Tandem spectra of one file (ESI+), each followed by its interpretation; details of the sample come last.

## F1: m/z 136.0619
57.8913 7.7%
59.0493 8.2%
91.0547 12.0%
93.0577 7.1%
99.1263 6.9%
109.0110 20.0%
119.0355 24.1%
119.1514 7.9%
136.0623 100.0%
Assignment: The ion is C5H6N5+. The spectrum may be mixed. RT 19.2 min. CE 35.

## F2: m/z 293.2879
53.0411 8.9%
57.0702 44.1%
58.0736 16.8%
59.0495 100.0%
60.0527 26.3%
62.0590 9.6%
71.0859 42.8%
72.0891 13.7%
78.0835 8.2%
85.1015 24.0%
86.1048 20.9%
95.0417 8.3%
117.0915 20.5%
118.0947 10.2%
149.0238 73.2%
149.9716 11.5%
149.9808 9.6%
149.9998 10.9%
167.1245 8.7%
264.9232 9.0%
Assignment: Ion C16H38NO3+, likely [M+NH4]+ of C16H34O3; structure open. What was isolated is the M+1 isotope of that ion. Estimated probability 0.89. RT 19.1 min. CE 35.

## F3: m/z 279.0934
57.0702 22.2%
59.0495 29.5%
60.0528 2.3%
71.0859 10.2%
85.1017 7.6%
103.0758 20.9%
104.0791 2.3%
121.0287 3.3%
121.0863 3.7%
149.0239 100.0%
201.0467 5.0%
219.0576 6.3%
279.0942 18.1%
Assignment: Tentative composition C18H16OP+. Much of the strong signal is not assigned to this ion. The spectrum may be mixed. RT 19.0 min. CE 35.

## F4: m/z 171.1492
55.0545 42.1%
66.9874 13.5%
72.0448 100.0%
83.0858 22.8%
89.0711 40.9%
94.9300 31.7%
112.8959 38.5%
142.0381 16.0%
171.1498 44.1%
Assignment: [M+H]+ of C9H18N2O; best candidate, uncertain: 3-Cyclohexyl-1,1-dimethylurea, CN(C)C(=O)NC1CCCCC1. Estimated probability 0.60. RT 19.1 min. CE 35.
Structure candidates for C9H18N2O [M+H]+, most likely first: 3-Cyclohexyl-1,1-dimethylurea, CN(C)C(=O)NC1CCCCC1, p=60% | N,N,4,4,6-pentamethyl-5,6-dihydro-1,3-oxazin-2-amine, CC1CC(C)(C)N=C(N(C)C)O1, p=5% | other, p=35%
Annotated peaks: 55.0545: C4H7+ (C5H12N2O lost) | 72.0448: C3H6NO+ (C6H13N lost) | 83.0858: C6H11+ (C3H8N2O lost) | 89.0711: C3H9N2O+ (C6H10 lost) | 171.1498: C9H19N2O+ precursor

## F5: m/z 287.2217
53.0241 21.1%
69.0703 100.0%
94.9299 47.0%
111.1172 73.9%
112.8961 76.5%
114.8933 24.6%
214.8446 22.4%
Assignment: [M+H]+ of C16H30O4, probably 2,2,4-Trimethyl-1,3-pentadienol diisobutyrate, CC(C)C(=O)OCC(C)(C)C(OC(=O)C(C)C)C(C)C. RT 19.4 min. CE 35.

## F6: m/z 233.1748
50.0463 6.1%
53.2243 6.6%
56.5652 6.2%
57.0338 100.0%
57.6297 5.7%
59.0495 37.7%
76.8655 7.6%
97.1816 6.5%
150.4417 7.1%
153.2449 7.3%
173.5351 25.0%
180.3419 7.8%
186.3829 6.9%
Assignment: The ion is C12H25O4+. Estimated probability 0.96. RT 19.0 min. CE 35.
Annotated peaks: 57.0338: C3H5O+ (C9H20O3 lost) | 59.0495: C3H7O+ (C9H18O3 lost)

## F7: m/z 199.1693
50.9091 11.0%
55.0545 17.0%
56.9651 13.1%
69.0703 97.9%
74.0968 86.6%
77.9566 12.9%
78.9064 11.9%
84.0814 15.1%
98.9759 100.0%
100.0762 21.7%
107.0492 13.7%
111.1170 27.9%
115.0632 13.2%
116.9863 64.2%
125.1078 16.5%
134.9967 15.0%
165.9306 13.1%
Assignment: Small ions: 125.1078 C7H13N2+, 111.1170 C8H15+, 69.0703 C5H9+, 55.0545 C4H7+. RT 18.9 min. CE 35.

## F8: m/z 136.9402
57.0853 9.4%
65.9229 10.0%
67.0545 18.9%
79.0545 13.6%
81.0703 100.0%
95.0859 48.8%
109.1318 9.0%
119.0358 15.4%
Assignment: Unassigned. The spectrum may be mixed. RT 19.2 min. CE 35.

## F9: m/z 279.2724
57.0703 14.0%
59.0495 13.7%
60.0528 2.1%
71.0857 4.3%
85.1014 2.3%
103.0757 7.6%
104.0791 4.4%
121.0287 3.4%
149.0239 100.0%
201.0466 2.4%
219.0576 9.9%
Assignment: The ion is C15H36NO3+. What was isolated is the M+1 isotope of that ion. The spectrum may be mixed. RT 19.3 min. CE 35.

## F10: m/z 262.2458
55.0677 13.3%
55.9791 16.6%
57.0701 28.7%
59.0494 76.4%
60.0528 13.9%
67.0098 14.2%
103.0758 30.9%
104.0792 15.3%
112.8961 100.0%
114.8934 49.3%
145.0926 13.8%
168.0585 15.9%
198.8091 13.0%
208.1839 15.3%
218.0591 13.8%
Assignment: The ion is C15H33O3+. What was isolated is the M+1 isotope of that ion. RT 19.0 min. CE 35.

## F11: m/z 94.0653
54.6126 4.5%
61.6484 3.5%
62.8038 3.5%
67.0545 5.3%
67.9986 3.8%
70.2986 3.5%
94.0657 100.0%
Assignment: The ion is C6H8N+. A better scan would help confirm this. RT 19.4 min. CE 35.

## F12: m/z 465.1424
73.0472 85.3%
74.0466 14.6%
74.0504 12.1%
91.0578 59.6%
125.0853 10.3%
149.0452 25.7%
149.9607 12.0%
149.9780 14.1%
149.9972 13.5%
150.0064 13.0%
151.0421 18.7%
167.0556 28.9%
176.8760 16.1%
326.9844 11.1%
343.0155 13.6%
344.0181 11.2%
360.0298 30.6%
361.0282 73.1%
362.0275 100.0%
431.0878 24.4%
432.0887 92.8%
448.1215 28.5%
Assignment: Reads as metal adduct ion. Estimated probability 0.81. RT 19.0 min. CE 35.

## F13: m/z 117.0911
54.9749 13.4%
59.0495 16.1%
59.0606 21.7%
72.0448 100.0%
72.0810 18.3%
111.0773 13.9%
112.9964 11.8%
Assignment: Ion C6H13O2+, likely [M+H]+ of C6H12O2; structure open. Much of the strong signal is not assigned to this ion. RT 18.9 min. CE 35.

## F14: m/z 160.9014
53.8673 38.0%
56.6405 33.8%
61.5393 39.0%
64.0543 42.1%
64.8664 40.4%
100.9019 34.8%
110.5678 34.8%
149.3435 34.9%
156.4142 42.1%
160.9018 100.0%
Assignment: Reads as inorganic or metal-containing ion. A better scan would help confirm this. Estimated probability 0.78. RT 19.0 min. CE 35.

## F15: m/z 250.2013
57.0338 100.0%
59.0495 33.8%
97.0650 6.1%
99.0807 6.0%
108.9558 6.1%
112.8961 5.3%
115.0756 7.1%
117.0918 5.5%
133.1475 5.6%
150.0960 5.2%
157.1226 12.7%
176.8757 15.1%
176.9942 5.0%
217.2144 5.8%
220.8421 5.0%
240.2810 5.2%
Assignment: Tentative composition C12H28NO4+. Estimated probability 0.67. RT 19.1 min. CE 35.
Structure candidates for C12H24O4 [M+NH4]+, most likely first: C=CCOCC(C)OCC(C)OCC(C)O, p=31% | 2-[2-(2-prop-2-enoxypropoxy)propoxy]propan-1-ol, C=CCOC(C)COC(C)COC(C)CO, p=5% | other, p=64%
Annotated peaks: 57.0338: C3H5O+ (C9H23NO3 lost) | 59.0495: C3H7O+ (C9H21NO3 lost) | 97.0650: C6H9O+ (C6H19NO3 lost) | 99.0807: C6H11O+ (C6H17NO3 lost) | 115.0756: C6H11O2+ (C6H17NO2 lost) | 117.0918: C6H13O2+ (C6H15NO2 lost) | 157.1226: C9H17O2+ (C3H11NO2 lost)

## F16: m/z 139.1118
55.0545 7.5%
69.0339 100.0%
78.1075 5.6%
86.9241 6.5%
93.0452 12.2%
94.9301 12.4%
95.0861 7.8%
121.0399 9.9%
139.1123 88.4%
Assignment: Ion C9H15O+, likely [M+H]+ of C9H14O; structure open. Estimated probability 0.87. RT 19.2 min. CE 35.
Structure candidates for C9H14O [M+H]+, most likely first: Isophorone, CC1=CC(=O)CC(C)(C)C1, p=15% | nona-2,8-dien-4-one, C=CCCCC(=O)C=CC, p=8% | 2-pentylfuran, CCCCCc1ccco1, p=8% | other, p=69%
Annotated peaks: 55.0545: C4H7+ (C5H8O lost) | 69.0339: C4H5O+ (C5H10 lost) | 95.0861: C7H11+ (C2H4O lost) | 139.1123: C9H15O+ precursor

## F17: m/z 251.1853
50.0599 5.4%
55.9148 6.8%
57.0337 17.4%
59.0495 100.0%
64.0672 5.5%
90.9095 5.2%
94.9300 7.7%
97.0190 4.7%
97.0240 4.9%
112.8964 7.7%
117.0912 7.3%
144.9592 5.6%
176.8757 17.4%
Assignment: Tentative composition C12H27O5+. A better scan would help confirm this. Estimated probability 0.87. RT 18.9 min. CE 35.
Structure candidates for C12H26O5 [M+H]+, most likely first: Tetrapropylene glycol, CC(O)COC(C)COC(C)COC(C)CO, p=34% | CC(O)COC(C)COCC(C)OCC(C)O, p=5% | other, p=61%
Annotated peaks: 57.0337: C3H5O+ (C9H22O4 lost) | 59.0495: C3H7O+ (C9H20O4 lost) | 117.0912: C6H13O2+ (C6H14O3 lost)

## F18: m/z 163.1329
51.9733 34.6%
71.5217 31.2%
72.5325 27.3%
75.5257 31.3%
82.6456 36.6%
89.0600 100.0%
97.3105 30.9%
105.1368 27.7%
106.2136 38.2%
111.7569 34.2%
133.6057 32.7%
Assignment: Ion C8H19O3+, likely [M+H]+ of C8H18O3; structure open. Much of the strong signal is not assigned to this ion. RT 19.3 min. CE 35.

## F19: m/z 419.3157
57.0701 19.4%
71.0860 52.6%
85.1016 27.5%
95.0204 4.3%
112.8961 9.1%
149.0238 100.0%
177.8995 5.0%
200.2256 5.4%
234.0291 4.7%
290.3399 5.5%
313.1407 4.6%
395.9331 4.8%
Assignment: Formula candidates: C26H43O4+, score 0.87. If right, neutral C26H42O4, [M+H]+. Under C26H43O4+: main product ions: 149.0238 C8H5O3+, 85.1016 C6H13+, 71.0860 C5H11+, 57.0701 C4H9+. RT 19.2 min. CE 35.

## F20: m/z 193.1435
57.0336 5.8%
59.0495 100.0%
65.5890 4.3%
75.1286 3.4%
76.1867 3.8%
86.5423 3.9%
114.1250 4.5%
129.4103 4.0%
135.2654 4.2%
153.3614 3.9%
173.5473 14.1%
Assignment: The ion is C9H21O4+. Estimated probability 0.98. RT 19.0 min. CE 35.
Structure candidates for C9H20O4 [M+H]+, most likely first: 2-[2-(2-hydroxypropoxy)propoxy]propan-1-ol, CC(O)COC(C)COC(C)CO, p=30% | CC(CO)OCCCOCCCO (in silico), p=3% | other, p=67%
Annotated peaks: 57.0336: C3H5O+ (C6H16O3 lost) | 59.0495: C3H7O+ (C6H14O3 lost)

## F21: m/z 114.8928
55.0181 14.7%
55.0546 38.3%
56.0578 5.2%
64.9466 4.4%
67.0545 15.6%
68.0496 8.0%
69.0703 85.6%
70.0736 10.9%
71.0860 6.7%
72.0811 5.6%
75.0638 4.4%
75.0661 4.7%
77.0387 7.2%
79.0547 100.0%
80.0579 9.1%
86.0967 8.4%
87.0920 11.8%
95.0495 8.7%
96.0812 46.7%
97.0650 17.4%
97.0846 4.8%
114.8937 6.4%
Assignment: No annotation. The spectrum may be mixed. RT 19.1 min. CE 35.

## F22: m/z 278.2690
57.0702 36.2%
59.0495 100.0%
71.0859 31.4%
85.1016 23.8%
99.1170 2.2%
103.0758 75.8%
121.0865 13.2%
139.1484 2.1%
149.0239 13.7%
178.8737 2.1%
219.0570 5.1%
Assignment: [M+NH4]+ of C15H32O3; a weak lead is 1-[2-(2-methoxyethoxy)ethoxy]decane, CCCCCCCCCCOCCOCCOC or something close to it. Estimated probability 0.52. RT 19.0 min. CE 35.
Structure candidates for C15H32O3 [M+NH4]+, most likely first: 1-[2-(2-methoxyethoxy)ethoxy]decane, CCCCCCCCCCOCCOCCOC, p=52% | 2-(1-decoxypropan-2-yloxy)ethanol, CCCCCCCCCCOCC(C)OCCO, p=4% | other, p=44%
Annotated peaks: 57.0702: C4H9+ | 59.0495: C3H7O+ | 71.0859: C5H11+ | 85.1016: C6H13+ (C9H23NO3 lost) | 103.0758: C5H11O2+ (C10H25NO lost) | 121.0865: C5H13O3+ (C10H23N lost)

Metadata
Source: Vibrio cholerae
Acquired on: Thermo Fusion Orbitrap
Method: hilic pos
Strain: N16961 background
Genotype: wild type
Material: bacterial cells
Run details: sample source: Bacterial origin
Data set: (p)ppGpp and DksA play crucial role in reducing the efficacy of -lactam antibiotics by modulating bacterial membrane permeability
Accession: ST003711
